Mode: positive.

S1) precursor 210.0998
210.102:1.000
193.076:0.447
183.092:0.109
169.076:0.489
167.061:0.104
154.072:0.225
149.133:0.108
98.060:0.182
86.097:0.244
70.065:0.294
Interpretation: Low-mass fragments fit 86.097 C5H12N+, 70.065 C4H8N+. Formula: undetermined. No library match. Eluted at 7.5 min.

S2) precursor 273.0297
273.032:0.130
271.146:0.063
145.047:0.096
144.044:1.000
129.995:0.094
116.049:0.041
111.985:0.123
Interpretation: [M+H]+ of C13H8N2O3S, probably Indolokine A5, O=C(O)c1csc(C(=O)c2c[nH]c3ccccc23)n1. Eluted at 7.6 min.
Peaks:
- 273.032: C13H9N2O3S+ precursor
- 144.044: C9H6NO+ from *C(=O)c1c[nH]c2ccccc12
- 129.995: C4H4NO2S+ from *c1nc(C(=O)O)cs1
- 116.049: C8H6N+ from *c1c[nH]c2ccccc12
- 111.985: C4H2NOS+
Ranked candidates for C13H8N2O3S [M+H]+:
- Indolokine A5, O=C(O)c1csc(C(=O)c2c[nH]c3ccccc23)n1, p=74%
- 1H-indole-3-carbonyl 1,3-thiazole-4-carboxylate, O=C(OC(=O)c1c[nH]c2ccccc12)c1cscn1, p=3%
- something else, p=23%

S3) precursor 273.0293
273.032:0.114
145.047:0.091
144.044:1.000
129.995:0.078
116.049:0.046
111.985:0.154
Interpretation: Ion C13H9N2O3S+, likely [M+H]+ of C13H8N2O3S; structure open. Eluted at 7.3 min.
Peaks:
- 273.032: C13H9N2O3S+ precursor
- 144.044: C9H6NO+
- 129.995: C4H4NO2S+
- 116.049: C8H6N+
- 111.985: C4H2NOS+
Ranked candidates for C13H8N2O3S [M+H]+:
- Indolokine A5, O=C(O)c1csc(C(=O)c2c[nH]c3ccccc23)n1, p=14%
- 1H-indole-3-carbonyl 1,3-thiazole-4-carboxylate, O=C(OC(=O)c1c[nH]c2ccccc12)c1cscn1, p=7%
- something else, p=79%

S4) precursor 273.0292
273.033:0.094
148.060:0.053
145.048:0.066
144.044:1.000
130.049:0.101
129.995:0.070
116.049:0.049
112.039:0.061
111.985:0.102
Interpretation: Ion C13H9N2O3S+, likely [M+H]+ of C13H8N2O3S; structure open. Eluted at 7.0 min.
Peaks:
- 273.033: C13H9N2O3S+ precursor
- 144.044: C9H6NO+
- 129.995: C4H4NO2S+
- 116.049: C8H6N+
- 111.985: C4H2NOS+
Ranked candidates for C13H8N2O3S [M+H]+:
- Indolokine A5, O=C(O)c1csc(C(=O)c2c[nH]c3ccccc23)n1, p=18%
- 1H-indole-3-carbonyl 1,3-thiazole-4-carboxylate, O=C(OC(=O)c1c[nH]c2ccccc12)c1cscn1, p=9%
- something else, p=73%

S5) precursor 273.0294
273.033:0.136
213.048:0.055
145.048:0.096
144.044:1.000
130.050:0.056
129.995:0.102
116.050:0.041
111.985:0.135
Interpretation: [M+H]+ of C13H8N2O3S, probably Indolokine A5, O=C(O)c1csc(C(=O)c2c[nH]c3ccccc23)n1. Eluted at 7.1 min.
Peaks:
- 273.033: C13H9N2O3S+ precursor
- 144.044: C9H6NO+ from *C(=O)c1c[nH]c2ccccc12
- 129.995: C4H4NO2S+ from *c1nc(C(=O)O)cs1
- 116.050: C8H6N+ from *c1c[nH]c2ccccc12
- 111.985: C4H2NOS+
Ranked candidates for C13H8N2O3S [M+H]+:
- Indolokine A5, O=C(O)c1csc(C(=O)c2c[nH]c3ccccc23)n1, p=74%
- 1H-indole-3-carbonyl 1,3-thiazole-4-carboxylate, O=C(OC(=O)c1c[nH]c2ccccc12)c1cscn1, p=3%
- something else, p=23%

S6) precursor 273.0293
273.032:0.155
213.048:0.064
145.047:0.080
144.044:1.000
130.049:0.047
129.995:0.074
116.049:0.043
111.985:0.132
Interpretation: [M+H]+ of C13H8N2O3S, probably Indolokine A5, O=C(O)c1csc(C(=O)c2c[nH]c3ccccc23)n1. Eluted at 7.1 min.
Peaks:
- 273.032: C13H9N2O3S+ precursor
- 144.044: C9H6NO+ from *C(=O)c1c[nH]c2ccccc12
- 129.995: C4H4NO2S+ from *c1nc(C(=O)O)cs1
- 116.049: C8H6N+ from *c1c[nH]c2ccccc12
- 111.985: C4H2NOS+
Ranked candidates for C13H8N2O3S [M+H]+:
- Indolokine A5, O=C(O)c1csc(C(=O)c2c[nH]c3ccccc23)n1, p=74%
- 1H-indole-3-carbonyl 1,3-thiazole-4-carboxylate, O=C(OC(=O)c1c[nH]c2ccccc12)c1cscn1, p=3%
- something else, p=23%

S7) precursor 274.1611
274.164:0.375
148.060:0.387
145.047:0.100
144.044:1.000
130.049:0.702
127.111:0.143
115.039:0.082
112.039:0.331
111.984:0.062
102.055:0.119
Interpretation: Formula: undetermined. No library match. Eluted at 7.0 min.

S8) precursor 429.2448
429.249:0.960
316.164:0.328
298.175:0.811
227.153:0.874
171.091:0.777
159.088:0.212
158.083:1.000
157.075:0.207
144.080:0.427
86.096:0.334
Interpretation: Ion C23H33N4O4+, likely [M+H]+ of C23H32N4O4; structure open. Eluted at 6.8 min.
Peaks:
- 429.249: C23H33N4O4+ precursor
- 316.164: C17H22N3O3+
- 298.175: C14H24N3O4+
- 227.153: C15H19N2+
- 171.091: C11H11N2+
- 157.075: C10H9N2+
- 144.080: C10H10N+
- 86.096: C5H12N+

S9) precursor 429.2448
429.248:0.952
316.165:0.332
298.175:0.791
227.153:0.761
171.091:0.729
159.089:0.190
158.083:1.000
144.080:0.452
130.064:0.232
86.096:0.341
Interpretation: Ion C23H33N4O4+, likely [M+H]+ of C23H32N4O4; structure open. Eluted at 6.8 min.
Peaks:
- 429.248: C23H33N4O4+ precursor
- 316.165: C17H22N3O3+
- 298.175: C14H24N3O4+
- 227.153: C15H19N2+
- 171.091: C11H11N2+
- 144.080: C10H10N+
- 130.064: C9H8N+
- 86.096: C5H12N+

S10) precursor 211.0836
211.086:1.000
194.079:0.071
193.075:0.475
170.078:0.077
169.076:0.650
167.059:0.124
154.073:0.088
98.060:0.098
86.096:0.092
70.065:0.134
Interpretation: Ion C13H11N2O+, likely [M+H]+ of C13H10N2O; structure open. Eluted at 7.8 min.
Peaks:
- 211.086: C13H11N2O+ precursor
- 193.075: C13H9N2+ (loss of H2O)
- 169.076: C11H9N2+ (loss of C2H2O)
- 167.059: C11H7N2+ (loss of C2H4O)
Ranked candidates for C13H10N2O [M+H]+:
- 1-acetyl beta carboline, CC(=O)c1nccc2c1[nH]c1ccccc12, p=28%
- something else, p=72%

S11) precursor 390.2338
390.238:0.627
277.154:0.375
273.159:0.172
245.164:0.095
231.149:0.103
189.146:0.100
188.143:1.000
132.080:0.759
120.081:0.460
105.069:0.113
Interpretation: Ion formula probably C21H32N3O4+. Eluted at 7.0 min.
Peaks:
- 390.238: C21H32N3O4+ precursor
- 277.154: C15H21N2O3+
- 273.159: C16H21N2O2+
- 245.164: C15H21N2O+
- 231.149: C14H19N2O+
- 188.143: C13H18N+
- 132.080: C9H10N+
- 120.081: C8H10N+
- 105.069: C8H9+

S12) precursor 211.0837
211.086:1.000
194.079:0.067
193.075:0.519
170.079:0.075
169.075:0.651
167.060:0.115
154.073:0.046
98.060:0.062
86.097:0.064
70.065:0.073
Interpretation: Ion C13H11N2O+, likely [M+H]+ of C13H10N2O; structure open. Eluted at 7.8 min.
Peaks:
- 211.086: C13H11N2O+ precursor
- 193.075: C13H9N2+ (loss of H2O)
- 169.075: C11H9N2+ (loss of C2H2O)
- 167.060: C11H7N2+ (loss of C2H4O)
Ranked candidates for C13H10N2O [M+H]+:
- 1-acetyl beta carboline, CC(=O)c1nccc2c1[nH]c1ccccc12, p=28%
- something else, p=72%

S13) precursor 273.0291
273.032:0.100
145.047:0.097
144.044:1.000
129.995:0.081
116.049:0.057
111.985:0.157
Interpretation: Low-mass fragments fit 116.049 C8H6N+. Formula candidates: C8H9N4O5S+ (91% of fragment height). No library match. Eluted at 7.3 min.

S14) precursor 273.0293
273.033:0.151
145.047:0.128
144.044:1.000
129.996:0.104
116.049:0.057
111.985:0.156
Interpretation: [M+H]+ of C13H8N2O3S, probably Indolokine A5, O=C(O)c1csc(C(=O)c2c[nH]c3ccccc23)n1. Eluted at 7.5 min.
Peaks:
- 273.033: C13H9N2O3S+ precursor
- 144.044: C9H6NO+ from *C(=O)c1c[nH]c2ccccc12
- 129.996: C4H4NO2S+ from *c1nc(C(=O)O)cs1
- 116.049: C8H6N+ from *c1c[nH]c2ccccc12
- 111.985: C4H2NOS+
Ranked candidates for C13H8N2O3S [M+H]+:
- Indolokine A5, O=C(O)c1csc(C(=O)c2c[nH]c3ccccc23)n1, p=74%
- 1H-indole-3-carbonyl 1,3-thiazole-4-carboxylate, O=C(OC(=O)c1c[nH]c2ccccc12)c1cscn1, p=3%
- something else, p=23%

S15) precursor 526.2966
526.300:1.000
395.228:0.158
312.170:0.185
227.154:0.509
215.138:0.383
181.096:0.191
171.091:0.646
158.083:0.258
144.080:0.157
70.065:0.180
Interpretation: Ion formula probably C28H40N5O5+. Eluted at 6.7 min.
Peaks:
- 526.300: C28H40N5O5+ precursor
- 395.228: C19H31N4O5+
- 312.170: C18H22N3O2+
- 227.154: C15H19N2+
- 215.138: C10H19N2O3+
- 181.096: C9H13N2O2+
- 171.091: C11H11N2+
- 144.080: C10H10N+
- 70.065: C4H8N+
Ranked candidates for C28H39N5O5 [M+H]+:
- CC(C)CC1NC(C(=O)NCC(=O)N2CCCC2C(=O)NC(C(=O)O)C(C)C)Cc2c[nH]c3cccc1c23 (in silico), p=11%
- something else, p=89%

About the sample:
Organism or sample type: Burkholderia
Instrument: impact
Run details: extract: ethyl acetate; medium: LB; time: 48 h
Data set: Burkholderia trimethoprim LB
Tags: Burkholderia, Trimethoprim
Repository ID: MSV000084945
